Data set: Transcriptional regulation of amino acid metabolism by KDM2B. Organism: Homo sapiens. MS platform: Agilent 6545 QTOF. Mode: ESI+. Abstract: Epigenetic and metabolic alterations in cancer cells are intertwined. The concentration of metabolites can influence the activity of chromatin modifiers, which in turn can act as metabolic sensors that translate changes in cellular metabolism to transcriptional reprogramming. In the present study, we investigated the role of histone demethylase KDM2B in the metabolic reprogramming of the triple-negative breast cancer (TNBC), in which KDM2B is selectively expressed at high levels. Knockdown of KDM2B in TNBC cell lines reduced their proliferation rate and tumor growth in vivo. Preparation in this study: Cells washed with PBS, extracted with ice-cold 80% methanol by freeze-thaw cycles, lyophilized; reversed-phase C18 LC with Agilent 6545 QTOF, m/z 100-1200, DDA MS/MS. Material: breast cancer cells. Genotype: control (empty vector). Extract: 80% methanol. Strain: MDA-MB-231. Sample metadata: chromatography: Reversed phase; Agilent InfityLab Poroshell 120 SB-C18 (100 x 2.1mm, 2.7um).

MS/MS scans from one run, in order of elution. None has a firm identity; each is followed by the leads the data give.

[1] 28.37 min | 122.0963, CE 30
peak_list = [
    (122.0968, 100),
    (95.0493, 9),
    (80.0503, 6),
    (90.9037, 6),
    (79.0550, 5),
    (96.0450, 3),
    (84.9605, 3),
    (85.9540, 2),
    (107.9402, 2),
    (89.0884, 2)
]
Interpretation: Tentative composition C8H12N+.

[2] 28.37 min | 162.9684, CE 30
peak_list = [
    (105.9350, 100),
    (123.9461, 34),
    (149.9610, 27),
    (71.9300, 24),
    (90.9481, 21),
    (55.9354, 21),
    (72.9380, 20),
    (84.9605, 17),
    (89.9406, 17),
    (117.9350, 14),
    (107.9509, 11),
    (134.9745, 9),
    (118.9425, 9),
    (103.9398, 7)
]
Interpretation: Reads as inorganic or metal-containing ion. Estimated probability 0.80.

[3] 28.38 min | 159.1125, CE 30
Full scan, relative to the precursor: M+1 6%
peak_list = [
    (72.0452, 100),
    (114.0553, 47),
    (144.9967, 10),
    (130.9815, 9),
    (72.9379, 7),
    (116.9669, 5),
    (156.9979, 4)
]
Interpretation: [M+H]+ of C7H14N2O2; a weak lead is N,N-dimethylmorpholine-4-carboxamide, CN(C)C(=O)N1CCOCC1 or something close to it. Estimated probability 0.51.
Annotated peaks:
  114.0553 C5H8NO2+ (loss of C2H7N)
  72.0452 C3H6NO+ (loss of C4H9NO)
Chance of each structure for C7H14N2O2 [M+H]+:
  N,N-dimethylmorpholine-4-carboxamide, CN(C)C(=O)N1CCOCC1: 0.48
  other: 0.52

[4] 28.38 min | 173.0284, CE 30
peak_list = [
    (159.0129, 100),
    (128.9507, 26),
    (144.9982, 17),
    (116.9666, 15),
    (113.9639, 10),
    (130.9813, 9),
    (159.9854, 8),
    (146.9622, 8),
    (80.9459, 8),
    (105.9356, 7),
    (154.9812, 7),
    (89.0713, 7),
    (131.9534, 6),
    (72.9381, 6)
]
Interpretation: Reads as inorganic or metal-containing ion. Estimated probability 0.80.

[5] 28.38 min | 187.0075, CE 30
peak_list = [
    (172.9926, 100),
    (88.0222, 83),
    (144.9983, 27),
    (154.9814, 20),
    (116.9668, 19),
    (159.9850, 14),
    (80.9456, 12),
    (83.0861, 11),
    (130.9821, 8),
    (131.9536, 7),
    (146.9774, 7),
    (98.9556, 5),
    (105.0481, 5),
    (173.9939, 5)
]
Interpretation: No confident formula. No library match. The spectrum may be mixed.

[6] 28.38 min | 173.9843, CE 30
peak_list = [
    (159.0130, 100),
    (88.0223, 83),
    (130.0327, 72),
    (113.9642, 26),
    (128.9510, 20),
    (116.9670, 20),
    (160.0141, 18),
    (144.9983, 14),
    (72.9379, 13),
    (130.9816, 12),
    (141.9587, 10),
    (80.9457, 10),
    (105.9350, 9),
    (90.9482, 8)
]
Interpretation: Reads as inorganic or metal-containing ion. This scan alone may not settle the call. Estimated probability 0.78. The spectrum may be mixed.

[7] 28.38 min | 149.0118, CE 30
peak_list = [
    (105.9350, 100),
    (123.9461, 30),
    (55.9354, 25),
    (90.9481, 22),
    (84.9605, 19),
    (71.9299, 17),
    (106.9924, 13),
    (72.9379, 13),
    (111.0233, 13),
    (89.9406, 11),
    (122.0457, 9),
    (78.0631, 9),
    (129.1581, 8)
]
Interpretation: Reads as inorganic or metal-containing ion. Estimated probability 0.80.

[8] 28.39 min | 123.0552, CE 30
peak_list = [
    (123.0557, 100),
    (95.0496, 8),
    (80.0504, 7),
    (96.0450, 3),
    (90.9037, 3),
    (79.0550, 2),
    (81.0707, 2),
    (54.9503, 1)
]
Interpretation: Composition C6H7N2O+; not identified further.

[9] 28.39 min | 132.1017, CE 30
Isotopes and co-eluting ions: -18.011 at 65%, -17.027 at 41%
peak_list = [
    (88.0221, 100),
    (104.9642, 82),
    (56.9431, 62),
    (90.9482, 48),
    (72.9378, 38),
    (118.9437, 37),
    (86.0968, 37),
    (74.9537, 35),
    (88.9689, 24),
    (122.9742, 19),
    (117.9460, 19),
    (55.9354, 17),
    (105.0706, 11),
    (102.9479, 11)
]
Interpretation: Composition C6H14NO2+; not identified further. Some main peaks are unassigned, so the spectrum may be mixed.

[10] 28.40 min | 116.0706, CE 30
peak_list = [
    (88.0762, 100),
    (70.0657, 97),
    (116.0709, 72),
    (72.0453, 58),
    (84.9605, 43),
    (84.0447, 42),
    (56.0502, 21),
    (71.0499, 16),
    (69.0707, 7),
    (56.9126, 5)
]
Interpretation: C5H10NO2+; most likely C5H9NO2 as [M+H]+. No structure assigned. Estimated probability 0.77.
Annotated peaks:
  116.0709 C5H10NO2+ (precursor)
  88.0762 C4H10NO+ (loss of CO)
  84.0447 C4H6NO+ (loss of CH4O)
  72.0453 C3H6NO+ (loss of C2H4O)
  71.0499 C4H7O+ (loss of CH3NO)
  70.0657 C4H8N+ (loss of CH2O2)
  56.0502 C3H6N+ (loss of C2H4O2)

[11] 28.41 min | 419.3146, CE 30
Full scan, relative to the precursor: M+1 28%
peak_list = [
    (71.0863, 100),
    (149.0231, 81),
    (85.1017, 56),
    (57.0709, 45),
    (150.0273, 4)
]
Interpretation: By mass alone: 85.1017 C6H13+, 71.0863 C5H11+. No confident formula. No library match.

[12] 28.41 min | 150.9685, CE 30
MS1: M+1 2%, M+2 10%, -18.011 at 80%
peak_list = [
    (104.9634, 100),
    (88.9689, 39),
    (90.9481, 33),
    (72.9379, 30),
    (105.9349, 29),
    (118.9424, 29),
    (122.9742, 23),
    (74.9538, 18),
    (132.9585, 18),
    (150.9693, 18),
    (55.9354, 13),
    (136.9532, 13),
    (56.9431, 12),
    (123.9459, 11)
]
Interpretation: Reads as inorganic or metal-containing ion. Estimated probability 0.80.

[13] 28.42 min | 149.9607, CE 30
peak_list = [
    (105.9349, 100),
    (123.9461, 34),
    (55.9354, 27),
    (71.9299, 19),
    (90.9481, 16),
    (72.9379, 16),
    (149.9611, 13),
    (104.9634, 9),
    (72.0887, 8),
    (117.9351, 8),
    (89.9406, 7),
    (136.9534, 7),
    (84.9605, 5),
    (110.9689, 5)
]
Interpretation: Reads as inorganic or metal-containing ion. Estimated probability 0.80.

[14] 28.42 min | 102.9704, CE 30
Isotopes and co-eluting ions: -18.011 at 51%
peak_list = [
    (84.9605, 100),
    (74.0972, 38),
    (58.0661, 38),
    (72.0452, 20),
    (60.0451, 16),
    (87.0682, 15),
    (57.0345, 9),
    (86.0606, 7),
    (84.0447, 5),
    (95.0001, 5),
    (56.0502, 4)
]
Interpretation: Neutral losses: H2O to 84.9605. No confident formula. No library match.

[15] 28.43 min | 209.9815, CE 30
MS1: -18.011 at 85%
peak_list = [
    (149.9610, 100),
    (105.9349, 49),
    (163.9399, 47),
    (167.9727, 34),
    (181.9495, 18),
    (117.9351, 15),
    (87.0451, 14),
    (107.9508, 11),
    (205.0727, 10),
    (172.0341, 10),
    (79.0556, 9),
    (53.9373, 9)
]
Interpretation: Reads as inorganic or metal-containing ion. Estimated probability 0.80.

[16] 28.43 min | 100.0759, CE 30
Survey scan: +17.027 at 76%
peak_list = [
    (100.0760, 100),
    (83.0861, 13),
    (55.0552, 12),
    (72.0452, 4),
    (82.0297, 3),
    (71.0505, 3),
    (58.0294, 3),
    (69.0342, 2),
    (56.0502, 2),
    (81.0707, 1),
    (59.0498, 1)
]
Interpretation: Tentative composition C5H10NO+. Estimated probability 0.85.
Annotated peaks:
  100.0760 C5H10NO+ (precursor)
  72.0452 C3H6NO+ (loss of C2H4)
  69.0342 C4H5O+ (loss of CH5N)
  59.0498 C3H7O+ (loss of C2H3N)
  58.0294 C2H4NO+ (loss of C3H6)
  56.0502 C3H6N+ (loss of C2H4O)
  55.0552 C4H7+ (loss of CH3NO)

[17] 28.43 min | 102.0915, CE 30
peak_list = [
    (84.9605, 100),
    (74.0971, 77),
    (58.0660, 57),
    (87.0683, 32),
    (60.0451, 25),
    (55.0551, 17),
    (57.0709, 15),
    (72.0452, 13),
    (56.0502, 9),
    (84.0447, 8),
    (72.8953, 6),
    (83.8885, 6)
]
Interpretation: Tentative composition C5H12NO+. Estimated probability 0.84.
Annotated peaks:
  74.0971 C4H12N+ (loss of CO)
  72.0452 C3H6NO+ (loss of C2H6)
  60.0451 C2H6NO+ (loss of C3H6)
  58.0660 C3H8N+ (loss of C2H4O)
  57.0709 C4H9+ (loss of CH3NO)
  56.0502 C3H6N+ (loss of C2H6O)
  55.0551 C4H7+ (loss of CH5NO)

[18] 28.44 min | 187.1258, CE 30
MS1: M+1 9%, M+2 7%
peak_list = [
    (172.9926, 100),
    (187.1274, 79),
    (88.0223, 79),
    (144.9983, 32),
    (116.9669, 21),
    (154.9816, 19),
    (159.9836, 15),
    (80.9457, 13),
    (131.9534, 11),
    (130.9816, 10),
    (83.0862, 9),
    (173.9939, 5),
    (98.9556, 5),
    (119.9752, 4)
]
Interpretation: C9H19N2S+; most likely C9H18N2S as [M+H]+. No structure assigned. Some main peaks are unassigned, so the spectrum may be mixed.

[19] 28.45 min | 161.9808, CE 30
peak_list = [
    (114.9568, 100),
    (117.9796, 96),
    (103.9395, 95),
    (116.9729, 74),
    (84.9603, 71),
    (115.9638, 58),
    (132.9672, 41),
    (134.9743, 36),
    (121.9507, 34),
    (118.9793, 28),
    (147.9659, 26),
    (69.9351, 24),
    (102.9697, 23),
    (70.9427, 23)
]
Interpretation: Reads as inorganic or metal-containing ion. Estimated probability 0.80.

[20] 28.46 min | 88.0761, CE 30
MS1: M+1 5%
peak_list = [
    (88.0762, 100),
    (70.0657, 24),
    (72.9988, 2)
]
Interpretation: Composition C4H10NO+; not identified further. Estimated probability 0.92.
Annotated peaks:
  88.0762 C4H10NO+ (precursor)
  70.0657 C4H8N+ (loss of H2O)
Chance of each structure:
  Diethanolamine, OCCNCCO as [M+H-H2O]+: 0.28
  1,2-dimethylaziridin-2-ol, CN1CC1(C)O as [M+H]+: 0.05
  2-(1-Aziridinyl)ethanol, OCCN1CC1 as [M+H]+: 0.04
  other: 0.63

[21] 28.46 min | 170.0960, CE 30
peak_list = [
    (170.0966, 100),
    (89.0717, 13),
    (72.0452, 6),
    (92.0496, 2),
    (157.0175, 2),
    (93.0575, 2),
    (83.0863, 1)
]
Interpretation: Composition C12H12N+; not identified further.

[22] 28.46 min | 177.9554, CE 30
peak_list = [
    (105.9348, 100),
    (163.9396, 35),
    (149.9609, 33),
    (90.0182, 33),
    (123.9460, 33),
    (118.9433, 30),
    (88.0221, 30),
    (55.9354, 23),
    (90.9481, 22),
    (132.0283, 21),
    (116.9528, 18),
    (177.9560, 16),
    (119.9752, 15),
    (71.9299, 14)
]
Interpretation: Reads as inorganic or metal-containing ion. Estimated probability 0.80.

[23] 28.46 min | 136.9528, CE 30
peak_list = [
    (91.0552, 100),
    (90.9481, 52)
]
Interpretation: Probably not a sample metabolite as such: iron adduct ion, FeCH5O4+. This scan alone may not settle the call. Estimated probability 0.93.

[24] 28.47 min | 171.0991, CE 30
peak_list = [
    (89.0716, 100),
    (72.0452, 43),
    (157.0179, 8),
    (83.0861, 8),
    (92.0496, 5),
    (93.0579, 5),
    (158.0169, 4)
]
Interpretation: Composition C12H12N+; not identified further. The selected precursor is its M+1 isotope peak.

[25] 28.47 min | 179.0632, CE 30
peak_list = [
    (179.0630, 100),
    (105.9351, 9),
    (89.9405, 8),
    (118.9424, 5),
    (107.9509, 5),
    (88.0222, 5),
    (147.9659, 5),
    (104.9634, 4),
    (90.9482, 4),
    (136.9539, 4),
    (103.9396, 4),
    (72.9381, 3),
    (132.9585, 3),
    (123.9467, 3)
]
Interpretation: Reads as inorganic or metal-containing ion. Estimated probability 0.80.

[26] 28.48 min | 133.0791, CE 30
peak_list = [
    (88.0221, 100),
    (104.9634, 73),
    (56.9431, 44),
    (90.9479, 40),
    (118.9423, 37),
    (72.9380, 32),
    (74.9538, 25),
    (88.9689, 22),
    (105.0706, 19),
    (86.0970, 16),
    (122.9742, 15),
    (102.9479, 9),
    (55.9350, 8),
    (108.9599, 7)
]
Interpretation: Tentative composition C5H13N2S+. Some main peaks are unassigned, so the spectrum may be mixed.

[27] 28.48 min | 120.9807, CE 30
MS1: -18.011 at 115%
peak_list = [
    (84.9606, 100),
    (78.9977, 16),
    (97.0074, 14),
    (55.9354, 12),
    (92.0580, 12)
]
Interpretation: Reads as inorganic or metal-containing ion. This scan alone may not settle the call. Estimated probability 0.78.

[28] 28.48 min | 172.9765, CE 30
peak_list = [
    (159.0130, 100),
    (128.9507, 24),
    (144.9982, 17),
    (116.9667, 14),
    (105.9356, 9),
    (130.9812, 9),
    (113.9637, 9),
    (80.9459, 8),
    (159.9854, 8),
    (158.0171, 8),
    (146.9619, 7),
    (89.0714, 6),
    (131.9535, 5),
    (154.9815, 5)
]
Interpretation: Reads as inorganic or metal-containing ion. Estimated probability 0.80.

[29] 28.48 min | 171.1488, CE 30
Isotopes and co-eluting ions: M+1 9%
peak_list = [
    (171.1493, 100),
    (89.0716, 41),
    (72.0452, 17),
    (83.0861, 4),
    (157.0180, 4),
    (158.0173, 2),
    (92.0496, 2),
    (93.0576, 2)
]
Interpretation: Tentatively 3-Cyclohexyl-1,1-dimethylurea, CN(C)C(=O)NC1CCCCC1 (C9H18N2O, [M+H]+). Estimated probability 0.65.
Annotated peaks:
  171.1493 C9H19N2O+ (precursor)
  92.0496 C6H6N+ (loss of C3H13NO)
  89.0716 C3H9N2O+ (loss of C6H10)
  83.0861 C6H11+ (loss of C3H8N2O)
  72.0452 C3H6NO+ (loss of C6H13N)
Chance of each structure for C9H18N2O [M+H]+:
  3-Cyclohexyl-1,1-dimethylurea, CN(C)C(=O)NC1CCCCC1: 0.65
  other: 0.35
